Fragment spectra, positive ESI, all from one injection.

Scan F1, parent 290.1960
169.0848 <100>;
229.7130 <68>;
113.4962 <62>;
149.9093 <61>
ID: Ion formula probably C14H28NO5+. This scan alone may not settle the call. Much of the strong signal is not assigned to this ion. RT 393 s. Collision energy 30.

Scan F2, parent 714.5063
184.0731 <100> "C5H15NO4P+";
188.0877 <4>
ID: Ion formula probably C39H73NO8P+. RT 394 s. Collision energy 30.

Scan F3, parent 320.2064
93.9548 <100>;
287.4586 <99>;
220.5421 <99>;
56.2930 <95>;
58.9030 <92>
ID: Ion formula probably C15H30NO6+. This scan alone may not settle the call. Much of the strong signal is not assigned to this ion. RT 394 s. Collision energy 30.

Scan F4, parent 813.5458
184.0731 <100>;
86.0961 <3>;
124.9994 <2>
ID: Ion formula C44H79NO10P+; adduct and structure open. The selected precursor is its M+1 isotope peak. Confidence 0.93. RT 394 s. Collision energy 30.

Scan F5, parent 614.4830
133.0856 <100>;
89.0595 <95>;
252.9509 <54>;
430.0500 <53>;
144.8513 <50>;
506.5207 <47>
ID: Ion formula probably C31H68NO10+. Much of the strong signal is not assigned to this ion. RT 394 s. Collision energy 30.

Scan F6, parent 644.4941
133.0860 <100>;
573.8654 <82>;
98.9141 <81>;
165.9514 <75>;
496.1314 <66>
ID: Likely formula C32H66O11 ([M+NH4]+, ion C32H70NO11+). Much of the strong signal is not assigned to this ion. RT 394 s. Collision energy 30.

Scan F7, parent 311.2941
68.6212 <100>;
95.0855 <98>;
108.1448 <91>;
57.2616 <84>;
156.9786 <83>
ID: Ion formula probably C20H39O2+. Much of the strong signal is not assigned to this ion. RT 394 s. Collision energy 30.

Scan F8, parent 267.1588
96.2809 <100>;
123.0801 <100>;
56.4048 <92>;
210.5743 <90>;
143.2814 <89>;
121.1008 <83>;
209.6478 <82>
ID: Ion formula C15H23O4+; adduct and structure open. Much of the strong signal is not assigned to this ion. RT 394 s. Collision energy 30.

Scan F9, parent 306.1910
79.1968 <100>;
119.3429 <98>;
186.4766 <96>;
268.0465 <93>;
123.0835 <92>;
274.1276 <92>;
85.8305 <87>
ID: Ion formula probably C14H28NO6+. This scan alone may not settle the call. Much of the strong signal is not assigned to this ion. RT 394 s. Collision energy 30.

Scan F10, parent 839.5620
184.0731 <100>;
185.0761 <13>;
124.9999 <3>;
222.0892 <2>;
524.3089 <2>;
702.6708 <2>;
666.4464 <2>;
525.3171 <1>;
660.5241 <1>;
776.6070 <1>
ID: Ion formula C46H81NO10P+; adduct and structure open. The selected precursor is its M+1 isotope peak. Confidence 0.96. RT 395 s. Collision energy 30.

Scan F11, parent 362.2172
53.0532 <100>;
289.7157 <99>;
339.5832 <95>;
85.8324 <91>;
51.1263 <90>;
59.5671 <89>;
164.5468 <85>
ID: Ion formula C17H32NO7+; adduct and structure open. This scan alone may not settle the call. Much of the strong signal is not assigned to this ion. RT 395 s. Collision energy 30.

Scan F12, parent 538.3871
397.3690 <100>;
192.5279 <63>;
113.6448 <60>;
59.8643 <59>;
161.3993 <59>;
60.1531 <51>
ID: Ion formula C27H57NO7P+; adduct and structure open. This scan alone may not settle the call. Much of the strong signal is not assigned to this ion. RT 395 s. Collision energy 30.

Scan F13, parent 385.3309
109.0649 <100> "C7H9O+";
143.0697 <92> "C7H11O3+";
95.0853 <85> "C7H11+";
55.0243 <77>;
97.0645 <74> "C6H9O+";
141.8714 <73>;
149.1797 <71>;
223.9272 <68>
ID: Ion formula probably C23H45O4+. Confidence 0.78. RT 395 s. Collision energy 30.
Chance of each structure for C23H44O4 [M+H]+: 7-hexadecan-8-yloxy-7-oxoheptanoic acid, CCCCCCCCC(CCCCCCC)OC(=O)CCCCCC(=O)O 0.16 | other 0.84

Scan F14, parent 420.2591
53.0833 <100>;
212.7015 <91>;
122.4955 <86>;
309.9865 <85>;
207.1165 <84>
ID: Ion formula probably C20H38NO8+. This scan alone may not settle the call. Much of the strong signal is not assigned to this ion. RT 396 s. Collision energy 30.

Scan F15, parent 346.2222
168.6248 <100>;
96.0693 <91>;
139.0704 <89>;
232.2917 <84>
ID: Ion formula probably C17H32NO6+. This scan alone may not settle the call. Much of the strong signal is not assigned to this ion. RT 396 s. Collision energy 30.

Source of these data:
Organism: Caenorhabditis elegans
Mass spectrometer: Thermo Orbitrap ID-X Tribrid
Material: whole worms (day 1 adults)
Genotype: wild type
Method: positive mode lipidomics, C18
Medium: NGM plates with OP50, 51 mM NaCl
Time: day 1 adult
This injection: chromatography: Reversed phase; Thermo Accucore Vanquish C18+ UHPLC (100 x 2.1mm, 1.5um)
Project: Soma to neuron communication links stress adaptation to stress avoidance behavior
